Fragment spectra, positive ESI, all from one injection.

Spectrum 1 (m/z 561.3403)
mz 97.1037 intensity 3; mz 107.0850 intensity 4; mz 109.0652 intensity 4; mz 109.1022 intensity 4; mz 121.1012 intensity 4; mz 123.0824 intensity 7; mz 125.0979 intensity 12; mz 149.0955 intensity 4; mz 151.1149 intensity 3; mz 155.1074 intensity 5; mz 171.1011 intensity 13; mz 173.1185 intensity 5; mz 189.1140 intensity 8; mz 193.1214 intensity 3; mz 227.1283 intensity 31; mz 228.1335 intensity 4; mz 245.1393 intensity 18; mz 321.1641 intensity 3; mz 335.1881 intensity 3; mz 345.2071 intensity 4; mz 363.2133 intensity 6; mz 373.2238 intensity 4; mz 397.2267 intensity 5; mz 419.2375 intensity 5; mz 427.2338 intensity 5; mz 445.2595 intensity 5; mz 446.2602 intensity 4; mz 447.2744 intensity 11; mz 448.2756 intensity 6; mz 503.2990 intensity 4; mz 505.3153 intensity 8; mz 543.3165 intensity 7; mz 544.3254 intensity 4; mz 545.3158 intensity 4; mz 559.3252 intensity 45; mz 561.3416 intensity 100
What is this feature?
Low-mass fragments fit 173.1185 C9H17O3+, 121.1012 C9H13+, 109.1022 C8H13+. No formula scored well. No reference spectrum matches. It comes off at 6.7 min.

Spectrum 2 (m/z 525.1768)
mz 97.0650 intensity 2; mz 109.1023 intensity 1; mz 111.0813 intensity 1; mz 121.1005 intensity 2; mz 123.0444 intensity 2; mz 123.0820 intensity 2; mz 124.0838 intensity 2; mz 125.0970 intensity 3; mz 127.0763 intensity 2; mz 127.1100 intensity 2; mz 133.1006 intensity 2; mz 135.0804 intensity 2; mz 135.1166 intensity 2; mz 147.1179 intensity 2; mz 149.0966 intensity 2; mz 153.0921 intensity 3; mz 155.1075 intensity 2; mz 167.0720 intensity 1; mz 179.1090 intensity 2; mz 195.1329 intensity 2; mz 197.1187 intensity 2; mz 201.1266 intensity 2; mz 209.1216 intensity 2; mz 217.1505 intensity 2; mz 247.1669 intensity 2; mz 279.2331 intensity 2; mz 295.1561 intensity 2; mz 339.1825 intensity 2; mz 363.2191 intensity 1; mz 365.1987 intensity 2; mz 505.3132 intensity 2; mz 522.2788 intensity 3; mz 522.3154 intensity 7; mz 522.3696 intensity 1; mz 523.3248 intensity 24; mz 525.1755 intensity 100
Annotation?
Low-mass fragments fit 167.0720 C9H11O3+, 147.1179 C11H15+, 135.1166 C10H15+, 127.0763 C7H11O2+, 125.0970 C8H13O+, 123.0820 C8H11O+, 111.0813 C7H11O+, 109.1023 C8H13+. No formula scored well. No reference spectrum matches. It comes off at 6.8 min.

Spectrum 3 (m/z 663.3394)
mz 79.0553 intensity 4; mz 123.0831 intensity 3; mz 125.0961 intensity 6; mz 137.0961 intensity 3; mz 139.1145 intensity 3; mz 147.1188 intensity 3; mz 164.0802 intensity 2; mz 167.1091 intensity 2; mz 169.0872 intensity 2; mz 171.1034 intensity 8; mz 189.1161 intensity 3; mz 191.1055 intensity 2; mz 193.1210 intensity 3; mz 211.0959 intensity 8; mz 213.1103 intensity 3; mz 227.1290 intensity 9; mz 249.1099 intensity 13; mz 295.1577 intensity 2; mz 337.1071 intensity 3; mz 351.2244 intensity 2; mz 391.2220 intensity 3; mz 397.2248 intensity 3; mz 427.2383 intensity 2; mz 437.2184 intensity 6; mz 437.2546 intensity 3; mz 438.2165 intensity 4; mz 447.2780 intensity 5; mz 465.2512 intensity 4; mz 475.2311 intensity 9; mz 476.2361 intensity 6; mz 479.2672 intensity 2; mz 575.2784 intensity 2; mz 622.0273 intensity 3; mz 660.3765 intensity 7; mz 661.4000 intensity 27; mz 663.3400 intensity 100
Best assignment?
Low-mass fragments fit 79.0553 C6H7+. No formula scored well. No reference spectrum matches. It comes off at 6.8 min.

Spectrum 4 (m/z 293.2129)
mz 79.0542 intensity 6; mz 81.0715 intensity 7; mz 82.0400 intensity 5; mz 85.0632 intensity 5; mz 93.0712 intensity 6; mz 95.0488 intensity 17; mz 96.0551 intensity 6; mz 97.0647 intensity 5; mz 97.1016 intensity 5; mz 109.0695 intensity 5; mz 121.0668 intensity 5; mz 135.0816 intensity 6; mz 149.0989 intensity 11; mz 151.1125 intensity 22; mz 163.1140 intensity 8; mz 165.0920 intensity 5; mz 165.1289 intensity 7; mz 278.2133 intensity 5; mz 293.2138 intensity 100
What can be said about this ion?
Tentative composition C18H29O3+. Estimated probability 0.80. It comes off at 6.8 min.
Peak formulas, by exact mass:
- m/z 79.0542 C6H7+
- m/z 93.0712 C7H9+
- m/z 95.0488 C6H7O+
- m/z 97.0647 C6H9O+
- m/z 97.1016 C7H13+
- m/z 135.0816 C9H11O+
- m/z 151.1125 C10H15O+
- m/z 165.0920 C10H13O2+
- m/z 165.1289 C11H17O+
- m/z 293.2138 precursor

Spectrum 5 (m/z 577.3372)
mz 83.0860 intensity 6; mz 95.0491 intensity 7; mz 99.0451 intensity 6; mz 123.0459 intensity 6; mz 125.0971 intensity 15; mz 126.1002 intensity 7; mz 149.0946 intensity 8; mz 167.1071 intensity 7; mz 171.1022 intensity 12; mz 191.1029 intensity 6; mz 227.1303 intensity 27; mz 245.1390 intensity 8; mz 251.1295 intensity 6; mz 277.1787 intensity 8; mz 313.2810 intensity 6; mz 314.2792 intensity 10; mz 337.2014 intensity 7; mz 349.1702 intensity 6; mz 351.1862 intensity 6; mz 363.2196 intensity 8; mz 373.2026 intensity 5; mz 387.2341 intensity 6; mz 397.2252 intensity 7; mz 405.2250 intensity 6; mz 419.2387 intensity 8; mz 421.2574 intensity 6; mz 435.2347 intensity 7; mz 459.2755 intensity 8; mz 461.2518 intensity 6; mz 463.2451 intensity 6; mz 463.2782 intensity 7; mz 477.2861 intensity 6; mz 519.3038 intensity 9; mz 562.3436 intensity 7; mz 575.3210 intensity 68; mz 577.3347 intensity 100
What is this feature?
Low-mass fragments fit 125.0971 C8H13O+, 99.0451 C5H7O2+, 83.0860 C6H11+. No formula scored well. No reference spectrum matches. It comes off at 6.8 min.

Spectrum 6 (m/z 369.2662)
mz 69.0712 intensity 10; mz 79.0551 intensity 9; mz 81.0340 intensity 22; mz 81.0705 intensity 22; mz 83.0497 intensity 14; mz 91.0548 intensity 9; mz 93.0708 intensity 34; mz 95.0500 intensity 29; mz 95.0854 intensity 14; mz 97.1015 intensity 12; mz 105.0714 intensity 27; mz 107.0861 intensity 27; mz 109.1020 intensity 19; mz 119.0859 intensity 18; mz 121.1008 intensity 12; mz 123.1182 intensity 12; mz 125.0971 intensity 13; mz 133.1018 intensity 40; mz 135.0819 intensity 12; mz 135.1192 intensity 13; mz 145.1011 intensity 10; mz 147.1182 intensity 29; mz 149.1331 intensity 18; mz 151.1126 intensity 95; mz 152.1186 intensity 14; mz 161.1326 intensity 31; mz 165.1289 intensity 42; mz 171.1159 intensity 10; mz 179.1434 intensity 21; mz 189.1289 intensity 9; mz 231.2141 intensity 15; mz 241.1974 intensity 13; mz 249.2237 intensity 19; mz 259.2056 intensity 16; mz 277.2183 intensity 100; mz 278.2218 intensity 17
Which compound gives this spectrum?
Likely the lipid MG 18:3;O (C21H36O5, [M+H]+). Estimated probability 0.72. It comes off at 6.9 min.
Peak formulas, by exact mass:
- m/z 79.0551 C6H7+
- m/z 81.0340 C5H5O+
- m/z 81.0705 C6H9+
- m/z 83.0497 C5H7O+
- m/z 91.0548 C7H7+
- m/z 93.0708 C7H9+
- m/z 95.0500 C6H7O+
- m/z 95.0854 C7H11+
- m/z 97.1015 C7H13+
- m/z 107.0861 C8H11+
- m/z 109.1020 C8H13+
- m/z 119.0859 C9H11+
- m/z 121.1008 C9H13+
- m/z 123.1182 C9H15+
- m/z 125.0971 C8H13O+
- m/z 133.1018 C10H13+
- m/z 135.0819 C9H11O+
- m/z 145.1011 C11H13+
- m/z 147.1182 C11H15+
- m/z 149.1331 C11H17+
- m/z 151.1126 C10H15O+
- m/z 161.1326 C12H17+
- m/z 165.1289 C11H17O+
- m/z 179.1434 C12H19O+
- m/z 189.1289 C13H17O+
- m/z 241.1974 C18H25+
- m/z 249.2237 C17H29O+
- m/z 259.2056 C18H27O+
- m/z 277.2183 C18H29O2+

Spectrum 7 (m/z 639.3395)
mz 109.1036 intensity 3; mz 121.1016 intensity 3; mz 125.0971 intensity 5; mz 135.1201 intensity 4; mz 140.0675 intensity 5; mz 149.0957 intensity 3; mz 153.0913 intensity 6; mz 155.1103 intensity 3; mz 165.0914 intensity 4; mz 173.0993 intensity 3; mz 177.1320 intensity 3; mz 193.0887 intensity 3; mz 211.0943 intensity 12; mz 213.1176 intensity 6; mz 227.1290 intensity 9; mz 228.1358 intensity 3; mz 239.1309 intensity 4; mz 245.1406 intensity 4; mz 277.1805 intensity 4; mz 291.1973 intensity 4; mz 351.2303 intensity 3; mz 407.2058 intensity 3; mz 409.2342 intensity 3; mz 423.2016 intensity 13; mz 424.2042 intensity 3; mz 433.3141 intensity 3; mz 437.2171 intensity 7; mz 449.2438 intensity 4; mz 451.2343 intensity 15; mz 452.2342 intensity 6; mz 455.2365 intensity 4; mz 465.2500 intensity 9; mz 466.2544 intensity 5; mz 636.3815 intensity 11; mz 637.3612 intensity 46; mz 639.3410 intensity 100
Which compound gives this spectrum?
Low-mass fragments fit 125.0971 C8H13O+, 121.1016 C9H13+. No formula scored well. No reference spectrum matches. It comes off at 7.0 min.

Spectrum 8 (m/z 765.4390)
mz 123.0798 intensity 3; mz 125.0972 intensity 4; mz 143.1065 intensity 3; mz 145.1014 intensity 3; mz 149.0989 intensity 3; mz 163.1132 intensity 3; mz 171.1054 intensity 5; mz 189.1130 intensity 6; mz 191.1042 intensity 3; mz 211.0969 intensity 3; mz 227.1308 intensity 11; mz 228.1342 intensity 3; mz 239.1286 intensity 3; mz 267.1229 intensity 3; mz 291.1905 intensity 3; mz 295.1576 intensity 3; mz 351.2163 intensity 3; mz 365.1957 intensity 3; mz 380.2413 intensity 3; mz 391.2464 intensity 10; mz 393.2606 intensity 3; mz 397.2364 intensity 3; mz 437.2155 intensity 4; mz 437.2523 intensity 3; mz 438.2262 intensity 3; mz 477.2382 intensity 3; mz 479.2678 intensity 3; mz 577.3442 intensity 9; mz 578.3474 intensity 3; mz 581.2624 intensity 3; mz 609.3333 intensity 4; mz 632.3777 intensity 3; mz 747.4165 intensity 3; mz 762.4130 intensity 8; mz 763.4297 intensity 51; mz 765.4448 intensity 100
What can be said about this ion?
Low-mass fragments fit 163.1132 C11H15O+, 145.1014 C11H13+, 125.0972 C8H13O+. No formula scored well. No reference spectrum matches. It comes off at 7.0 min.

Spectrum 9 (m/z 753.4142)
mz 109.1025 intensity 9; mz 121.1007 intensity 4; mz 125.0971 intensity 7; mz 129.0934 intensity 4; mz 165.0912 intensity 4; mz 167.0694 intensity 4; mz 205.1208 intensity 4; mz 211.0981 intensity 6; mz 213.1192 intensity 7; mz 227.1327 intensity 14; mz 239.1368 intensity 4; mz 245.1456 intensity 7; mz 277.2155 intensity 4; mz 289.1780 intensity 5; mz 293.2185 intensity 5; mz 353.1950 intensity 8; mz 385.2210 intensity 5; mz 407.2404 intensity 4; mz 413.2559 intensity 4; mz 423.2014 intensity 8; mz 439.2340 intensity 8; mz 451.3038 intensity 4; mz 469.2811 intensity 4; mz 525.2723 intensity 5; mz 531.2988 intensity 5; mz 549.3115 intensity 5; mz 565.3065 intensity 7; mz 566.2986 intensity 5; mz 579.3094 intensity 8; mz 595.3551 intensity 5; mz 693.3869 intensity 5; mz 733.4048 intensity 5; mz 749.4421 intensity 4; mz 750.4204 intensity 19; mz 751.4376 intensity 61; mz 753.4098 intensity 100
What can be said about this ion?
Low-mass fragments fit 125.0971 C8H13O+, 109.1025 C8H13+. No formula scored well. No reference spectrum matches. It comes off at 7.1 min.

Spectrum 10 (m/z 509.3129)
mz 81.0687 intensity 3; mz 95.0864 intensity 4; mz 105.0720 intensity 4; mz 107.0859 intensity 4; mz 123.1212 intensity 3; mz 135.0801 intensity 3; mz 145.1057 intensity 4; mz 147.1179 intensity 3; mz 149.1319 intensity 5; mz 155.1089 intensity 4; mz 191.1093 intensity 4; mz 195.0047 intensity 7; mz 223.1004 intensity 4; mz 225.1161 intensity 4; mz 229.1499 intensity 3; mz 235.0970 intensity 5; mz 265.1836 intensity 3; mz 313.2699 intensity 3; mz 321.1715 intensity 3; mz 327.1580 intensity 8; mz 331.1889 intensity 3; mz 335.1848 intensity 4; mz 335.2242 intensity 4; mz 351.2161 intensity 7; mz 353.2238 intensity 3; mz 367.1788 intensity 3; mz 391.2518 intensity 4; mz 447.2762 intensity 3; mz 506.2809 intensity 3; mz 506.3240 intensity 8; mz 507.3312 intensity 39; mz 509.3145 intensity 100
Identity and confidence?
Low-mass fragments fit 147.1179 C11H15+, 107.0859 C8H11+, 95.0864 C7H11+. No formula scored well. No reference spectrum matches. It comes off at 7.2 min.

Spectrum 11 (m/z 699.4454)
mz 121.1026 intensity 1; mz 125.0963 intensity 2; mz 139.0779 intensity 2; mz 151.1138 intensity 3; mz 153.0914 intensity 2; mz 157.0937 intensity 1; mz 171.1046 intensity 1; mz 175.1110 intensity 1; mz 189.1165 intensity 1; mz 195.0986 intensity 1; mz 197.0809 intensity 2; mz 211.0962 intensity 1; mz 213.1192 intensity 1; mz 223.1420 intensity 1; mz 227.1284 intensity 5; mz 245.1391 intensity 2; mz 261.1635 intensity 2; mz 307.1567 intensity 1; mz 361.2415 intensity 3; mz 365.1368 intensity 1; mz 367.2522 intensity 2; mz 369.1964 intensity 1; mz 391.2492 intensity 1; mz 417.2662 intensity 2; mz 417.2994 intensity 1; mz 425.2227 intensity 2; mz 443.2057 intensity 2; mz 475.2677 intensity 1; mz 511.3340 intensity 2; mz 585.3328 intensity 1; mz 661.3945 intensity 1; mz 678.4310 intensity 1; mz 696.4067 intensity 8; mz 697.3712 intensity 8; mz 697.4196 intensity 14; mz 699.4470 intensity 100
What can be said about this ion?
Low-mass fragments fit 121.1026 C9H13+. No formula scored well. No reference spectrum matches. It comes off at 7.2 min.

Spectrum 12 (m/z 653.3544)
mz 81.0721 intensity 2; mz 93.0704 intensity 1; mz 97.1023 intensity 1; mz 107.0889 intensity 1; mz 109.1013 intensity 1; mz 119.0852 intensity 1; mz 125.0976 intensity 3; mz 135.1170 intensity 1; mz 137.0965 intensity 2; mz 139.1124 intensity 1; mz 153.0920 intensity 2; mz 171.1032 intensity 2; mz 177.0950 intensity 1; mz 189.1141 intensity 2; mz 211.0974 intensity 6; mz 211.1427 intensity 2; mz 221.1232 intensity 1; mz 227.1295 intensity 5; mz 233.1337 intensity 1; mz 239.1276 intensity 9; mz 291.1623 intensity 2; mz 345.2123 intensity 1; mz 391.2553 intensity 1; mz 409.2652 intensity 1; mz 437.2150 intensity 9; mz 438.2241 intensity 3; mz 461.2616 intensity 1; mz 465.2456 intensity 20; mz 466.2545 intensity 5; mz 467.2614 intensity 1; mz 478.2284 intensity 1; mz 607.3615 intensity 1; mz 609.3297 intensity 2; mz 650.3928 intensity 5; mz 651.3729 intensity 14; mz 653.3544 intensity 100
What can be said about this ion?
Tentative composition C32H54NaO12+. Estimated probability 0.57. It comes off at 7.2 min.
Peak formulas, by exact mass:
- m/z 93.0704 C7H9+
- m/z 97.1023 C7H13+
- m/z 109.1013 C8H13+
- m/z 119.0852 C9H11+
- m/z 125.0976 C8H13O+
- m/z 135.1170 C10H15+
- m/z 137.0965 C9H13O+
- m/z 139.1124 C9H15O+
- m/z 153.0920 C9H13O2+
- m/z 171.1032 C9H15O3+
- m/z 189.1141 C9H17O4+
- m/z 211.0974 C11H15O4+
- m/z 227.1295 C12H19O4+
- m/z 233.1337 C18H17+
- m/z 437.2150 C21H34NaO8+
- m/z 461.2616 C19H41O12+
- m/z 465.2456 C23H38NaO8+
- m/z 466.2545 C23H39NaO8+•
- m/z 467.2614 C23H40NaO8+
- m/z 653.3544 precursor

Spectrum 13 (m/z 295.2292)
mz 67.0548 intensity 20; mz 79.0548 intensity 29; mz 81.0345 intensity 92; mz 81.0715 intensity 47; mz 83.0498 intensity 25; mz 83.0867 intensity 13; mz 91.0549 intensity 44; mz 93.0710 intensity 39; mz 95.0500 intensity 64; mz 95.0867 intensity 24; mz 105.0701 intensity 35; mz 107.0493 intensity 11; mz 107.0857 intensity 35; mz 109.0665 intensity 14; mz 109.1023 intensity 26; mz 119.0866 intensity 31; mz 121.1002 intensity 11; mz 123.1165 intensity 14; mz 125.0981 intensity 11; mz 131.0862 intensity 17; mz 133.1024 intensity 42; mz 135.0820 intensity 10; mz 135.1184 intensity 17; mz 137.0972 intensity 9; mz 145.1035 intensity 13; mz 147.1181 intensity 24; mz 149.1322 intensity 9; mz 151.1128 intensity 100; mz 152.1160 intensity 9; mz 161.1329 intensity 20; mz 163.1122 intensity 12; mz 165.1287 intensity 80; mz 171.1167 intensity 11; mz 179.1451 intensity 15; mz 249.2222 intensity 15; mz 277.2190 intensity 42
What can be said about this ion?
A weak lead: FA 18:3;O, C18H30O3, [M+H]+. Estimated probability 0.52. It comes off at 7.3 min.
Peak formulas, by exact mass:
- m/z 67.0548 C5H7+
- m/z 79.0548 C6H7+
- m/z 81.0345 C5H5O+
- m/z 83.0498 C5H7O+
- m/z 83.0867 C6H11+
- m/z 91.0549 C7H7+
- m/z 93.0710 C7H9+
- m/z 95.0500 C6H7O+
- m/z 95.0867 C7H11+
- m/z 105.0701 C8H9+
- m/z 107.0493 C7H7O+
- m/z 107.0857 C8H11+
- m/z 109.1023 C8H13+
- m/z 119.0866 C9H11+
- m/z 123.1165 C9H15+
- m/z 131.0862 C10H11+
- m/z 133.1024 C10H13+
- m/z 135.0820 C9H11O+
- m/z 135.1184 C10H15+
- m/z 137.0972 C9H13O+
- m/z 147.1181 C11H15+
- m/z 149.1322 C11H17+
- m/z 151.1128 C10H15O+
- m/z 161.1329 C12H17+
- m/z 163.1122 C11H15O+
- m/z 165.1287 C11H17O+
- m/z 249.2222 C17H29O+
- m/z 277.2190 C18H29O2+

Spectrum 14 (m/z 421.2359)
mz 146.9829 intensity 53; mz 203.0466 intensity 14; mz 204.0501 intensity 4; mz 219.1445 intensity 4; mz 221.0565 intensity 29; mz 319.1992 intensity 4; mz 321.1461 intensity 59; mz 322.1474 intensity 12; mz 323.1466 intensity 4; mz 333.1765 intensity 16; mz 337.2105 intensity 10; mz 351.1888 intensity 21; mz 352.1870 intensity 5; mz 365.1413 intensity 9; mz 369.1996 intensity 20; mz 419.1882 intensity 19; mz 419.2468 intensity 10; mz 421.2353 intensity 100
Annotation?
[M+Na]+ of C18H39O7P; best candidate, uncertain: Tri(butoxyethyl)phosphate, CCCCOCCOP(=O)(OCCOCCCC)OCCOCCCC. Estimated probability 0.67. It comes off at 7.4 min.
Peak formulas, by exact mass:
- m/z 146.9829 C2H5NaO4P+
- m/z 221.0565 C6H15NaO5P+
- m/z 321.1461 C12H27NaO6P+
- m/z 421.2353 precursor
Possible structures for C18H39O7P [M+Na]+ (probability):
- Tri(butoxyethyl)phosphate, CCCCOCCOP(=O)(OCCOCCCC)OCCOCCCC 75%
- none of these 25%

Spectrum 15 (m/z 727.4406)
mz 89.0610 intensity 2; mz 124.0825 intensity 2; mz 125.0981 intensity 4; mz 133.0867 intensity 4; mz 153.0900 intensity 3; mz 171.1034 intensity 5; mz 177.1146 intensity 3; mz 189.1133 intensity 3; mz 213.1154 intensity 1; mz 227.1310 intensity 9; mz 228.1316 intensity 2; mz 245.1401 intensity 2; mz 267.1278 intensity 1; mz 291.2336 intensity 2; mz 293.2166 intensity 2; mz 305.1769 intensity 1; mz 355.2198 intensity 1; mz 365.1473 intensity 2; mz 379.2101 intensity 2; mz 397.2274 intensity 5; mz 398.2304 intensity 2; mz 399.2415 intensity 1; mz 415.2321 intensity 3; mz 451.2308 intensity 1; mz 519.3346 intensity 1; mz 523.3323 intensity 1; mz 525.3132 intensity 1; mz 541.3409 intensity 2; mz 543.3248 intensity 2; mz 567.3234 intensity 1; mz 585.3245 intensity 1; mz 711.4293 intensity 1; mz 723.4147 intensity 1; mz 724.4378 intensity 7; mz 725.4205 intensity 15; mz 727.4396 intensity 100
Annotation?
Low-mass fragments fit 89.0610 C4H9O2+. Commonly read as 89.0610 (polyethylene glycol unit), though other structures fit. No formula scored well. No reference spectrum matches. It comes off at 7.4 min.

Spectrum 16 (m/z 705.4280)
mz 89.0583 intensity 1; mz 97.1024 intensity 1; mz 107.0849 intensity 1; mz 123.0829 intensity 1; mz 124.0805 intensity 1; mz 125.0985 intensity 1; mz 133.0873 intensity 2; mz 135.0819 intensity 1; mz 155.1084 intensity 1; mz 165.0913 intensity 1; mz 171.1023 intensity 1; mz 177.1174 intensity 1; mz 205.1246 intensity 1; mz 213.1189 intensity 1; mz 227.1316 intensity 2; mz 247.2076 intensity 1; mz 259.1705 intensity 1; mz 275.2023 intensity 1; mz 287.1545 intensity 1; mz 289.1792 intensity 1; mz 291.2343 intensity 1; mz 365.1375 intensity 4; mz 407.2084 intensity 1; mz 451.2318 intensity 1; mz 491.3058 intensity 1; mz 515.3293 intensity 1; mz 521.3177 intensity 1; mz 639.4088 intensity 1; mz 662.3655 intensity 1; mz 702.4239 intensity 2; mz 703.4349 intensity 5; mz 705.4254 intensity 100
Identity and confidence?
Low-mass fragments fit 155.1084 C9H15O2+, 135.0819 C9H11O+, 133.0873 C6H13O3+, 97.1024 C7H13+. Commonly read as 133.0873 (polyethylene glycol unit), though other structures fit. No formula scored well. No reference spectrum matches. It comes off at 7.4 min.

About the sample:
Sample origin: Homo sapiens
Mass spectrometer: maXis
Preparation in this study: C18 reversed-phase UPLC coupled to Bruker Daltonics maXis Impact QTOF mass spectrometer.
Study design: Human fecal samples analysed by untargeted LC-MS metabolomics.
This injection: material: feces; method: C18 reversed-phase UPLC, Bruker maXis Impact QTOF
Study: ONR - Human- QTOF
